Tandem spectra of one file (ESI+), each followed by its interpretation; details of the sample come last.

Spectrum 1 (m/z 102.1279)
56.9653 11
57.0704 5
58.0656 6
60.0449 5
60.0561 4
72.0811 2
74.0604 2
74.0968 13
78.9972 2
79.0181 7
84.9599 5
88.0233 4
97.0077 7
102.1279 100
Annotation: Tentatively Triethylamine, CCN(CC)CC (C6H15N, [M+H]+). Elutes at 71 s.

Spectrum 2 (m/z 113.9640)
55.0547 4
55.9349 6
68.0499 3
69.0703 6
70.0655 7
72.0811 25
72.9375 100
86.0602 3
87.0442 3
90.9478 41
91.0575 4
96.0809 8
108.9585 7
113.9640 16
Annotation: Likely iron adduct ion: FeC2H4NO+. Elutes at 70 s.

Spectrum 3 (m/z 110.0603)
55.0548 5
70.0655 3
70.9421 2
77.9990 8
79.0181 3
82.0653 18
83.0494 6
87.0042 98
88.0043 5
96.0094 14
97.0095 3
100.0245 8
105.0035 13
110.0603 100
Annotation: Ion formula C6H8NO+; adduct and structure open. This scan alone may not settle the call. Much of the strong signal is not assigned to this ion. Elutes at 71 s.

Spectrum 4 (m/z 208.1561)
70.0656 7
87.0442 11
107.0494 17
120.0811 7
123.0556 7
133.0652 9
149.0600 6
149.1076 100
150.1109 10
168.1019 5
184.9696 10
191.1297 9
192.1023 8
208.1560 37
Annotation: Ion formula C10H18N5+; adduct and structure open. This scan alone may not settle the call. Elutes at 62 s.
Peaks: 208.1560 = C10H18N5+ (precursor); 191.1297 = C10H15N4+ (loss of NH3); 149.1076 = C9H13N2+ (loss of CH5N3); 120.0811 = C8H10N+ (loss of C2H8N4); 70.0656 = C4H8N+ (loss of C6H10N4)

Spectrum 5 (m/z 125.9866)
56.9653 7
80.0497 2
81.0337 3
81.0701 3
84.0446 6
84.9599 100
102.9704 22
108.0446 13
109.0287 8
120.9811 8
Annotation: Likely calcium adduct ion: CaC3H4NO2+. Elutes at 60 s.

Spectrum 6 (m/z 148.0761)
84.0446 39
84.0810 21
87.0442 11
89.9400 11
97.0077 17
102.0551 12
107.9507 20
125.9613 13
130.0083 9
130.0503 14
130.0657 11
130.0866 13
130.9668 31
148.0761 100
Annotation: C9H10NO+; most likely C9H9NO as [M+H]+. No structure assigned. Elutes at 63 s.

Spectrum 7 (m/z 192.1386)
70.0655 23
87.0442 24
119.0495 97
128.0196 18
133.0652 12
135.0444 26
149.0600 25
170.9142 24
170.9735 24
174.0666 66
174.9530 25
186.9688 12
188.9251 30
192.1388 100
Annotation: C12H18NO+; most likely C12H17NO as [M+H]+. No structure assigned. Elutes at 59 s.

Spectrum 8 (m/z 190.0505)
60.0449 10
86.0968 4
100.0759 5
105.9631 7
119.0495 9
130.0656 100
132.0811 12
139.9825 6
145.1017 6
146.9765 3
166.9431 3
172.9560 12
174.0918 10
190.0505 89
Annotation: Best ion formula, uncertain: C10H8NO3+. This scan alone may not settle the call. Elutes at 75 s.
Peaks: 190.0505 = C10H8NO3+ (precursor); 119.0495 = C8H7O+ (loss of C2HNO2)

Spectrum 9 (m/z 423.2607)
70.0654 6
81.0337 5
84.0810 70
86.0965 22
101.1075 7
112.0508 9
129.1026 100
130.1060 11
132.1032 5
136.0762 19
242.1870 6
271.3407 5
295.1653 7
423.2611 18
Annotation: [M+H]+ of C21H34N4O5; a weak lead is Lys-Leu-Tyr, CC(C)CC(NC(=O)C(N)CCCCN)C(=O)NC(Cc1ccc(O)cc1)C(=O)O or something close to it. Elutes at 66 s.
Candidates for C21H34N4O5 [M+H]+, with the chance of each: Lys-Leu-Tyr, CC(C)CC(NC(=O)C(N)CCCCN)C(=O)NC(Cc1ccc(O)cc1)C(=O)O 0.24; Lys-Ile-Tyr, CCC(C)C(NC(=O)C(N)CCCCN)C(=O)NC(Cc1ccc(O)cc1)C(=O)O 0.13; Leu-Lys-Tyr, CC(C)CC(N)C(=O)NC(CCCCN)C(=O)NC(Cc1ccc(O)cc1)C(=O)O 0.11; something else 0.52
Peaks: 423.2611 = C21H35N4O5+ (precursor); 295.1653 = C15H23N2O4+ (loss of C6H12N2O); 242.1870 = C12H24N3O2+ (loss of C9H11NO3); 136.0762 = C8H10NO+; 132.1032 = C6H14NO2+; 129.1026 = C6H13N2O+; 112.0508 = C4H6N3O+; 101.1075 = C5H13N2+; 86.0965 = C5H12N+; 84.0810 = C5H10N+; 81.0337 = C5H5O+; 70.0654 = C4H8N+

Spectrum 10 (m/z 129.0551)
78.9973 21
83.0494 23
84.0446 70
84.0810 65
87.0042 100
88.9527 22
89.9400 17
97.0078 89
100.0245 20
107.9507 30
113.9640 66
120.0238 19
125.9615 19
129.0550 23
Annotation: Neutral losses: CH2O2 to 83.0494. Fragments with one fitting formula: 84.0446 C4H6NO+, 83.0494 C5H7O+. Elutes at 72 s.

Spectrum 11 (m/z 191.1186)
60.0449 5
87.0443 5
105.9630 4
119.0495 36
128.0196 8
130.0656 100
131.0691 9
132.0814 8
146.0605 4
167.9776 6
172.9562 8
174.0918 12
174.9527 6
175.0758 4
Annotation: Best ion formula, uncertain: C11H15N2O+. Likely class: Indoles and derivatives. Elutes at 74 s.
Candidates for C11H14N2O [M+H]+, with the chance of each: Tryptophanol, NC(CO)Cc1c[nH]c2ccccc12 0.15; something else 0.85
Peaks: 174.0918 = C11H12NO+ (loss of NH3); 146.0605 = C9H8NO+ (loss of C2H7N); 132.0814 = C9H10N+ (loss of C2H5NO); 130.0656 = C9H8N+ (loss of C2H7NO); 119.0495 = C8H7O+ (loss of C3H8N2); 60.0449 = C2H6NO+ (loss of C9H9N)

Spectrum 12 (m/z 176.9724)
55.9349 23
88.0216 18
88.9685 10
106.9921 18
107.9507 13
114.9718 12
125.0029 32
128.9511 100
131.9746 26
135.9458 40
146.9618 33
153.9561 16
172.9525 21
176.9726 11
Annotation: Likely inorganic or metal-containing ion. Elutes at 67 s.

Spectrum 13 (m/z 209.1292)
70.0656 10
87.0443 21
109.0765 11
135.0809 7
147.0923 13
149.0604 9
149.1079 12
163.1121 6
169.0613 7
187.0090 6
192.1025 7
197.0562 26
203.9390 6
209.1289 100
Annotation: Best ion formula, uncertain: C11H17N2O2+. This scan alone may not settle the call. Elutes at 72 s.
Peaks: 209.1289 = C11H17N2O2+ (precursor); 192.1025 = C11H14NO2+ (loss of NH3); 149.1079 = C9H13N2+ (loss of C2H4O2); 149.0604 = C9H9O2+ (loss of C2H8N2); 147.0923 = C9H11N2+ (loss of C2H6O2); 135.0809 = C9H11O+ (loss of C2H6N2O); 109.0765 = C6H9N2+ (loss of C5H8O2); 87.0443 = C4H7O2+ (loss of C7H10N2); 70.0656 = C4H8N+ (loss of C7H9NO2)

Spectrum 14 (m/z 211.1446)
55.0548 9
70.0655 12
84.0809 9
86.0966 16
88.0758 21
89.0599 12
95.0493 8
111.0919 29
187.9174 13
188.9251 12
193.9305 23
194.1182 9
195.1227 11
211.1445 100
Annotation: Best ion formula, uncertain: C11H19N2O2+. Elutes at 62 s.
Peaks: 211.1445 = C11H19N2O2+ (precursor); 194.1182 = C11H16NO2+ (loss of NH3); 111.0919 = C6H11N2+ (loss of C5H8O2); 95.0493 = C6H7O+ (loss of C5H12N2O); 88.0758 = C4H10NO+ (loss of C7H9NO); 86.0966 = C5H12N+ (loss of C6H7NO2); 84.0809 = C5H10N+ (loss of C6H9NO2); 70.0655 = C4H8N+ (loss of C7H11NO2); 55.0548 = C4H7+ (loss of C7H12N2O2)

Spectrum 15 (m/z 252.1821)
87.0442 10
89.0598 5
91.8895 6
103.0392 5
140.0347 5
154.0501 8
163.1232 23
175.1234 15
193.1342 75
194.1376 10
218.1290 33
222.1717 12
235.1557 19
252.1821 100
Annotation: Tentatively Arglecin, CC(C)Cc1ncc(CCCNC(=N)N)[nH]c1=O (C12H21N5O, [M+H]+). Elutes at 65 s.
Candidates for C12H21N5O [M+H]+, with the chance of each: Arglecin, CC(C)Cc1ncc(CCCNC(=N)N)[nH]c1=O 0.50; something else 0.50
Peaks: 252.1821 = C12H22N5O+ (precursor); 235.1557 = C12H19N4O+ (loss of NH3); 222.1717 = C11H20N5+ (loss of CH2O); 193.1342 = C11H17N2O+ (loss of CH5N3); 175.1234 = C11H15N2+ (loss of CH7N3O); 163.1232 = C10H15N2+ (loss of C2H7N3O)

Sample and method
Species: Homo sapiens
Instrument: Q Exactive
Preparation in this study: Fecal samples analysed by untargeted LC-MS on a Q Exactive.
Material: feces
Clinical group: inflammatory bowel disease
Title: IBD Stool Samples Metabolomics
Repository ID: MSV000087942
